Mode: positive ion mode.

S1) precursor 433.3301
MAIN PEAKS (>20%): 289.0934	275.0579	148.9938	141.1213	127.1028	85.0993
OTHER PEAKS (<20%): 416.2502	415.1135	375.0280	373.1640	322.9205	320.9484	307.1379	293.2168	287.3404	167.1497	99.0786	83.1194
Best ion formula, uncertain: C27H45O4+. This scan alone may not settle the call. Some main peaks are unassigned, so the spectrum may be mixed. Retention time: 14.9 min.

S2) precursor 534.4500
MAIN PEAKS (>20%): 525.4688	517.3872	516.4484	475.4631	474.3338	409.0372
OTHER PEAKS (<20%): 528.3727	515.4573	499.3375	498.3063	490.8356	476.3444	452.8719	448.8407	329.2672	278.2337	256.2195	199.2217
Best ion formula, uncertain: C33H60NO4+. Some main peaks are unassigned, so the spectrum may be mixed. Retention time: 15.0 min.

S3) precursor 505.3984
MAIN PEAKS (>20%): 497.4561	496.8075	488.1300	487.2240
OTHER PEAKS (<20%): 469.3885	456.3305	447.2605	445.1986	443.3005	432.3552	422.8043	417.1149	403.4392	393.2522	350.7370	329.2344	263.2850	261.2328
Best ion formula, uncertain: C30H53N2O4+. This scan alone may not settle the call. Some main peaks are unassigned, so the spectrum may be mixed. Retention time: 15.1 min.

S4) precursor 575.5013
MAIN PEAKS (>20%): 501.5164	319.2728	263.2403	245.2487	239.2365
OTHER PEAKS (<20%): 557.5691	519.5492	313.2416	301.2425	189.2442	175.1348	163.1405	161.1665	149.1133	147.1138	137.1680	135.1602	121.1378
Best ion formula, uncertain: C37H67O4+. Retention time: 15.3 min.

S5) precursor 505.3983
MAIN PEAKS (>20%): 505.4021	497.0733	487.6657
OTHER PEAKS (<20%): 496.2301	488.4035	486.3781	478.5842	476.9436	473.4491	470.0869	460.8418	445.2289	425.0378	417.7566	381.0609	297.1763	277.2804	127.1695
Best ion formula, uncertain: C30H53N2O4+. This scan alone may not settle the call. Some main peaks are unassigned, so the spectrum may be mixed. Retention time: 15.4 min.

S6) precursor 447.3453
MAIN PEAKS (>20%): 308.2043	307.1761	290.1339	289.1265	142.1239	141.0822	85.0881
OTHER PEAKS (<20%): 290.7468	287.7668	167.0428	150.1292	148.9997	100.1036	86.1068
Best ion formula, uncertain: C28H47O4+. This scan alone may not settle the call. Some main peaks are unassigned, so the spectrum may be mixed. Retention time: 15.4 min.

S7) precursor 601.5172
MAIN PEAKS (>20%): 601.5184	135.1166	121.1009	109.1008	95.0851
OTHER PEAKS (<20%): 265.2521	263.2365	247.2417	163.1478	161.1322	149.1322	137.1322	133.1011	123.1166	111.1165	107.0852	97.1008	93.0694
Likely formula C39H70O5 ([M+H-H2O]+, ion C39H69O4+). Retention time: 15.4 min.
Fragment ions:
601.5184 C39H69O4+ (precursor)
265.2521 C18H33O+
263.2365 C18H31O+
247.2417 C18H31+
163.1478 C12H19+
161.1322 C12H17+
149.1322 C11H17+
137.1322 C10H17+
135.1166 C10H15+
133.1011 C10H13+
123.1166 C9H15+
121.1009 C9H13+
111.1165 C8H15+
109.1008 C8H13+
107.0852 C8H11+
97.1008 C7H13+
95.0851 C7H11+
93.0694 C7H9+

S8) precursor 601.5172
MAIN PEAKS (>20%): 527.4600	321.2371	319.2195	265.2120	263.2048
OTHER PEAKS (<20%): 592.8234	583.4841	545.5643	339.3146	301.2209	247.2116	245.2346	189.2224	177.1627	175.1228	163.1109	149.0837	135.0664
Best ion formula, uncertain: C39H69O4+. This scan alone may not settle the call. Some main peaks are unassigned, so the spectrum may be mixed. Retention time: 15.4 min.

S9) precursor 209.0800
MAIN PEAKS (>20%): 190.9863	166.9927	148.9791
Best ion formula, uncertain: C11H13O4+. Some main peaks are unassigned, so the spectrum may be mixed. Retention time: 15.4 min.

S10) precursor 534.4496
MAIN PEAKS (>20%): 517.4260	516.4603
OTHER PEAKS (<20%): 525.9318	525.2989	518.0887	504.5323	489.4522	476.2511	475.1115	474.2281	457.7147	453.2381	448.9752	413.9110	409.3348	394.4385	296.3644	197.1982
Best ion formula, uncertain: C33H60NO4+. Some main peaks are unassigned, so the spectrum may be mixed. Retention time: 15.5 min.

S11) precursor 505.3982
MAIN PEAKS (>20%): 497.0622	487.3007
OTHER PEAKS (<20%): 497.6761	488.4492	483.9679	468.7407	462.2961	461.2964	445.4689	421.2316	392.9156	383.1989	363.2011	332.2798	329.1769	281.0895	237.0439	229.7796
Best ion formula, uncertain: C30H53N2O4+. This scan alone may not settle the call. Some main peaks are unassigned, so the spectrum may be mixed. Retention time: 15.5 min.

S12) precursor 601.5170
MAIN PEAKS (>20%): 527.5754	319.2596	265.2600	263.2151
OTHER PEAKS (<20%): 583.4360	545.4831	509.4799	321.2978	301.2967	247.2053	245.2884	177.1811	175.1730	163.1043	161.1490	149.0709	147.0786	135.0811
Best ion formula, uncertain: C39H69O4+. This scan alone may not settle the call. Some main peaks are unassigned, so the spectrum may be mixed. Retention time: 15.6 min.

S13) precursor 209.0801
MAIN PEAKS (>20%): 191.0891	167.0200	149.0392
Best ion formula, uncertain: C11H13O4+. This scan alone may not settle the call. Some main peaks are unassigned, so the spectrum may be mixed. Retention time: 15.6 min.

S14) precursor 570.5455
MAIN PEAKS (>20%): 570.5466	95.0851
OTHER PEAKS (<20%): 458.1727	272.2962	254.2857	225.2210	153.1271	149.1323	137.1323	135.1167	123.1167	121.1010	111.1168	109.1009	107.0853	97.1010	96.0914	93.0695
Low-mass fragments fit 153.1271 C10H17O+, 149.1323 C11H17+, 137.1323 C10H17+, 135.1167 C10H15+, 123.1167 C9H15+, 121.1010 C9H13+, 111.1168 C8H15+, 109.1009 C8H13+, 107.0853 C8H11+, 97.1010 C7H13+, 95.0851 C7H11+, 93.0695 C7H9+. Retention time: 15.6 min.

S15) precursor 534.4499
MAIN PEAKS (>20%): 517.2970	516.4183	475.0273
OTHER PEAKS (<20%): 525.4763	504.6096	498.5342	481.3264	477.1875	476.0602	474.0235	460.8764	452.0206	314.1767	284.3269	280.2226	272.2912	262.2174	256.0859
Best ion formula, uncertain: C33H60NO4+. Retention time: 15.7 min.

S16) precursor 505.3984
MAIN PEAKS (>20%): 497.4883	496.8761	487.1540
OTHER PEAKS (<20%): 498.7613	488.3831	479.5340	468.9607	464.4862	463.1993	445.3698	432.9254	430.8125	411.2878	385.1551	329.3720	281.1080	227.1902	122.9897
Best ion formula, uncertain: C30H53N2O4+. This scan alone may not settle the call. Some main peaks are unassigned, so the spectrum may be mixed. Retention time: 15.7 min.

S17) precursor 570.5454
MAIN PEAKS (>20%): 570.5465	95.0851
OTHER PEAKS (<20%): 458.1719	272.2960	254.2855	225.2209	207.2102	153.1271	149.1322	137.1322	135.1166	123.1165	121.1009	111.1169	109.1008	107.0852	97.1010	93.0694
Low-mass fragments fit 153.1271 C10H17O+, 149.1322 C11H17+, 137.1322 C10H17+, 135.1166 C10H15+, 123.1165 C9H15+, 121.1009 C9H13+, 111.1169 C8H15+, 109.1008 C8H13+, 107.0852 C8H11+, 97.1010 C7H13+, 95.0851 C7H11+, 93.0694 C7H9+. Retention time: 15.8 min.

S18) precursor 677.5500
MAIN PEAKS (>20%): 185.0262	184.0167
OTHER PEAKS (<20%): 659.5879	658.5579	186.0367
Reads as inorganic or metal-containing ion. This scan alone may not settle the call. Retention time: 15.8 min.

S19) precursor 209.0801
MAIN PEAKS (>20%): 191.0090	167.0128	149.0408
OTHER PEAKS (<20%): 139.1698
Best ion formula, uncertain: C11H13O4+. This scan alone may not settle the call. Some main peaks are unassigned, so the spectrum may be mixed. Retention time: 15.9 min.

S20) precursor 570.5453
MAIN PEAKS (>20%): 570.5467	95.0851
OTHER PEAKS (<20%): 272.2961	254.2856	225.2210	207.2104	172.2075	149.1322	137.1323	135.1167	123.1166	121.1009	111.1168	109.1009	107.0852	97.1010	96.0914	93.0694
Low-mass fragments fit 149.1322 C11H17+, 137.1323 C10H17+, 135.1167 C10H15+, 123.1166 C9H15+, 121.1009 C9H13+, 111.1168 C8H15+, 109.1009 C8H13+, 107.0852 C8H11+, 97.1010 C7H13+, 95.0851 C7H11+, 93.0694 C7H9+. Retention time: 16.0 min.

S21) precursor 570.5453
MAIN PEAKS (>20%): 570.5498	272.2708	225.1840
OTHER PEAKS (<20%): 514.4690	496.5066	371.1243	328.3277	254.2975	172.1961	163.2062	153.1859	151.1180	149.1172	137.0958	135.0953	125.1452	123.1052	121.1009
Tentative formulas, best first: C35H72NO4+ (score 0.44, explains 48%). Retention time: 16.0 min.

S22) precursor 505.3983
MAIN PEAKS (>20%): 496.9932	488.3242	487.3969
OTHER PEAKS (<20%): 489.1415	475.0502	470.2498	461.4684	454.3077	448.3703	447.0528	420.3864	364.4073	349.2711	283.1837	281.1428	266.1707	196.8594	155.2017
Best ion formula, uncertain: C30H53N2O4+. This scan alone may not settle the call. Some main peaks are unassigned, so the spectrum may be mixed. Retention time: 16.0 min.

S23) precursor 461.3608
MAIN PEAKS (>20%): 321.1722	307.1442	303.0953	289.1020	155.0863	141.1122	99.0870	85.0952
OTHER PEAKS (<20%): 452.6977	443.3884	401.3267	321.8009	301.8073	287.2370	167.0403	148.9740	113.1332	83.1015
Best ion formula, uncertain: C29H49O4+. This scan alone may not settle the call. Some main peaks are unassigned, so the spectrum may be mixed. Retention time: 16.0 min.

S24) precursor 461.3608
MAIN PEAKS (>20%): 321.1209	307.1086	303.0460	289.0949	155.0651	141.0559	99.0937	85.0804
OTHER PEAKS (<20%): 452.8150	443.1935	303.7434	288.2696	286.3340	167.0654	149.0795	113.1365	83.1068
Best ion formula, uncertain: C29H49O4+. This scan alone may not settle the call. Some main peaks are unassigned, so the spectrum may be mixed. Retention time: 16.2 min.

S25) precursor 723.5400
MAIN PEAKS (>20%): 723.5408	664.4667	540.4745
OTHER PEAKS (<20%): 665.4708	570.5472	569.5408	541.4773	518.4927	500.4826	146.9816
Tentatively the lipid SM 34:2;O2 (C39H77N2O6P, [M+Na]+). Retention time: 16.2 min.
Fragment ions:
723.5408 C39H77N2NaO6P+ (precursor)
664.4667 C36H68NNaO6P+
146.9816 C2H5NaO4P+

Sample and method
Organism or sample type: Homo sapiens
MS platform: LTQ Velos ETD
Clinical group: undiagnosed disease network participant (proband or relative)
Method: LC-MS/MS lipidomics, positive mode
Material: blood plasma
Project: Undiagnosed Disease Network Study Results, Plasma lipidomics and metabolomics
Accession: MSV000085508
